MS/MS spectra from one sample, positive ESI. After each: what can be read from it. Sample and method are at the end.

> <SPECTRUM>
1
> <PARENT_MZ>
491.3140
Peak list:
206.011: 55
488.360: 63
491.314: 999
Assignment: Ion formula C30H44NaO4+; adduct and structure open. Another ion of the same compound would help confirm this. Eluted at 458 s.

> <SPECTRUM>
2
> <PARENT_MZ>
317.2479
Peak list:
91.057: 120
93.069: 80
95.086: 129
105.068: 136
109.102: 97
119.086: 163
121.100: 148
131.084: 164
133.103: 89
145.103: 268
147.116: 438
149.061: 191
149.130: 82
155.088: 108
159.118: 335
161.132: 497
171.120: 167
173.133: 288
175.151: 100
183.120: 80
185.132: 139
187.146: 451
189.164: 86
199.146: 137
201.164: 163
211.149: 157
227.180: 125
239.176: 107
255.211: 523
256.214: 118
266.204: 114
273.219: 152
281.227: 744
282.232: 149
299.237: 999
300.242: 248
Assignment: C21H33O2+; most likely C21H32O2 as [M+H]+. No structure assigned. Class: Steroids and steroid derivatives. (p = 0.87). Eluted at 287 s.
Annotated peaks: 299.237: C21H31O+ (H2O lost); 281.227: C21H29+ (2 H2O lost); 255.211: C19H27+ (C2H6O2 lost); 227.180: C17H23+ (C4H10O2 lost); 201.164: C15H21+ (C6H12O2 lost); 189.164: C14H21+ (C7H12O2 lost); 185.132: C14H17+ (C7H16O2 lost); 161.132: C12H17+ (C9H16O2 lost); 159.118: C12H15+ (C9H18O2 lost); 147.116: C11H15+ (C10H18O2 lost); 121.100: C9H13+ (C12H20O2 lost); 119.086: C9H11+ (C12H22O2 lost); 109.102: C8H13+; 95.086: C7H11+; 93.069: C7H9+
Possible structures for C21H32O2 [M+H]+ (probability): 5beta-pregnan-3,20-dione, CC(=O)C1CCC2C3CCC4CC(=O)CCC4(C)C3CCC12C: 21%; CC1OCC23CCC4C(CC=C5CC(O)CCC54C)C2CCC13: 4%; CC(=O)C1CCC2C3CC=C4CC(O)CC(C)C4C3CCC12C: 3%; CC(=O)C1CCC2(C)C(CCC3C4CCC(=O)C4(C)CCC32)C1: 3%; not listed: 69%

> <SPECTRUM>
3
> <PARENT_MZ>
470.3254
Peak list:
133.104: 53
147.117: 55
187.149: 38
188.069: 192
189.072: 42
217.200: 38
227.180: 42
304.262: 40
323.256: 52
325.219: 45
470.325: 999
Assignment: Ion formula C27H45NNaO4+; adduct and structure open. Another ion of the same compound would help confirm this. Eluted at 441 s.

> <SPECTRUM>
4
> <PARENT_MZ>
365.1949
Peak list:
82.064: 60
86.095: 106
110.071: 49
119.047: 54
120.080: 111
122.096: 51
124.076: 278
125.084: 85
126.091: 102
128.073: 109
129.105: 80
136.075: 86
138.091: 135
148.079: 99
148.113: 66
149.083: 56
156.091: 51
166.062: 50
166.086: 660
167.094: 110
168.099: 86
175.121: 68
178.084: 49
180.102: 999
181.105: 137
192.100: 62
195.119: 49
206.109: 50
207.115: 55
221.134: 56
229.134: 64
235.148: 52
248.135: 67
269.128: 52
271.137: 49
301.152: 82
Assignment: By mass alone: 166.086 C9H12NO2+, 138.091 C8H12NO+, 136.075 C8H10NO+, 126.091 C7H12NO+, 124.076 C7H10NO+, 122.096 C8H12N+, 120.080 C8H10N+. Eluted at 186 s.

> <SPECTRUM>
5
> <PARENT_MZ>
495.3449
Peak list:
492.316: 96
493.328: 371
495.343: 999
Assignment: Ion formula probably C30H48NaO4+. Another ion of the same compound would help confirm this. Eluted at 472 s.

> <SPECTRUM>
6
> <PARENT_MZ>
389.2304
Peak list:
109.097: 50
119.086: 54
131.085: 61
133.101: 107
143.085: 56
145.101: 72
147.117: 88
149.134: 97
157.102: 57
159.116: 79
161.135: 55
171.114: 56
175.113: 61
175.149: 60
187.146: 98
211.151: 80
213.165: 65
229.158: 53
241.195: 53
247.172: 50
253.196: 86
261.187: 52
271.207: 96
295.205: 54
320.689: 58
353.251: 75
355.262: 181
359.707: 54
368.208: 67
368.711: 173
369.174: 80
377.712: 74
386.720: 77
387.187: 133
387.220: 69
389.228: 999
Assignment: Ion formula C21H34NaO5+; adduct and structure open. Another ion of the same compound would help confirm this. Eluted at 262 s.

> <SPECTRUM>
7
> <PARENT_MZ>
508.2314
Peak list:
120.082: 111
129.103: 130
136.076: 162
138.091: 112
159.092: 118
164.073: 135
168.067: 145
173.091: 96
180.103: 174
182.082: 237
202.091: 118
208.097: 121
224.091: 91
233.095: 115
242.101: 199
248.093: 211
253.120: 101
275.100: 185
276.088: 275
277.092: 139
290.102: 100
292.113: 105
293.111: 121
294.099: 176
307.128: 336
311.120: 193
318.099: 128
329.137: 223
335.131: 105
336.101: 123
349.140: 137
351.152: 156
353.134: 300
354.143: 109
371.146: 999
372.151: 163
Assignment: By mass alone: 159.092 C10H11N2+, 138.091 C8H12NO+, 136.076 C8H10NO+, 129.103 C6H13N2O+. Eluted at 198 s.

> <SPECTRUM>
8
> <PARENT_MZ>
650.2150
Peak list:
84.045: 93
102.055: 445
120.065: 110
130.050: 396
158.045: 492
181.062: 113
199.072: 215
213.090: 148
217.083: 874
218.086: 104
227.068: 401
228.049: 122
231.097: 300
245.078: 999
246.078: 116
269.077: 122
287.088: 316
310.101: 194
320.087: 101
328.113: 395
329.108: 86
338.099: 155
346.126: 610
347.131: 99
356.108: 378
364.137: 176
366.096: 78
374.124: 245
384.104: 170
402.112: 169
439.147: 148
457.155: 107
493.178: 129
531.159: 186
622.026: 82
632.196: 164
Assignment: C24H36N5O16+; most likely C24H35N5O16 as [M+H]+. No structure assigned. (p = 0.96). Eluted at 32 s.
Annotated peaks: 493.178: C18H29N4O12+ (C6H7NO4 lost); 457.155: C17H29O14+ (C7H7N5O2 lost); 384.104: C15H18N3O9+; 374.124: C19H20NO7+; 356.108: C14H18N3O8+; 338.099: C14H16N3O7+; 328.113: C13H18N3O7+; 320.087: C14H14N3O6+; 287.088: C11H15N2O7+; 269.077: C11H13N2O6+; 246.078: C14H8N5+; 231.097: C9H15N2O5+; 228.049: C7H8N4O5+•; 217.083: C8H13N2O5+; 213.090: C12H11N3O+•; 199.072: C8H11N2O4+; 158.045: C6H8NO4+; 130.050: C5H8NO3+; 120.065: C4H10NO3+; 102.055: C4H8NO2+; 84.045: C4H6NO+
Possible structures for C24H35N5O16 [M+H]+ (probability): CC(=O)NC(CC(=O)O)C(=O)NC(CCC(=O)O)C(=O)NC(CC(=O)O)C(=O)NC(CCC(=O)O)C(=O)NC(C(=O)O)C(C)O (in silico): 19%; not listed: 81%

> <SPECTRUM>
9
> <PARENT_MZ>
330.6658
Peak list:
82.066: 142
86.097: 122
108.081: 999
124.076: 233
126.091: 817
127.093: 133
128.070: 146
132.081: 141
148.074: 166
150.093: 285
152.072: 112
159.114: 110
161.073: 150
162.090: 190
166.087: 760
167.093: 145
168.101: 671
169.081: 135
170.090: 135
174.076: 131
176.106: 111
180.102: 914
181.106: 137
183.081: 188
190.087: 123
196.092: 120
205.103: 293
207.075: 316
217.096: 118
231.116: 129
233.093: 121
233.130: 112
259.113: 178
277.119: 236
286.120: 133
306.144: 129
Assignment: By mass alone: 128.070 C6H10NO2+, 126.091 C7H12NO+, 124.076 C7H10NO+, 86.097 C5H12N+. Eluted at 197 s.

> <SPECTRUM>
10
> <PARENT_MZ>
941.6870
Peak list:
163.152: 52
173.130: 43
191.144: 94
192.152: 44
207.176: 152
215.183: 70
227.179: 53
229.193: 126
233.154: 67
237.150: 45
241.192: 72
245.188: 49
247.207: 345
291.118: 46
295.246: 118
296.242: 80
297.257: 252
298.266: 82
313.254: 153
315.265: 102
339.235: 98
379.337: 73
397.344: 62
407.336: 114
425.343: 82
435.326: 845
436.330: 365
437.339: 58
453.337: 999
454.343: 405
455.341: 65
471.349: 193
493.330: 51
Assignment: Ion formula probably C60H93O8+. (p = 0.89). Eluted at 476 s.
Annotated peaks: 493.330: C32H45O4+; 453.337: C30H45O3+; 435.326: C30H43O2+; 425.343: C29H45O2+; 407.336: C22H47O6+; 313.254: C22H33O+; 297.257: C22H33+; 233.154: C15H21O2+; 227.179: C17H23+; 191.144: C13H19O+

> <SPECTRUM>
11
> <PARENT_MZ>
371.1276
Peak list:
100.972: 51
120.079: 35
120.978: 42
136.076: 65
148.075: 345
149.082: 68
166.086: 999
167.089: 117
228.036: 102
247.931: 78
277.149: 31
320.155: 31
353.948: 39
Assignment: By mass alone: 166.086 C9H12NO2+, 149.082 C7H9N4+. Eluted at 210 s.

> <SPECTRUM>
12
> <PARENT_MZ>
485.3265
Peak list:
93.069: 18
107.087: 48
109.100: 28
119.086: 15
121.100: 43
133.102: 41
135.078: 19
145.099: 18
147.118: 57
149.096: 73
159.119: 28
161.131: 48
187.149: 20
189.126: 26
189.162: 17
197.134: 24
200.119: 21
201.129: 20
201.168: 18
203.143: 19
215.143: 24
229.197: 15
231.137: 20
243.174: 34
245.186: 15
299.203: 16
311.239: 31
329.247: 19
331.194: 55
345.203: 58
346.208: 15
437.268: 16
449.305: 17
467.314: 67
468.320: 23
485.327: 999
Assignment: Ion formula C30H45O5+; adduct and structure open. Eluted at 372 s.

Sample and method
Organism: Acinonyx jubatus
Acquired on: maXis
Material: feces
Time: day 7 of diet change
Health: healthy
Dataset: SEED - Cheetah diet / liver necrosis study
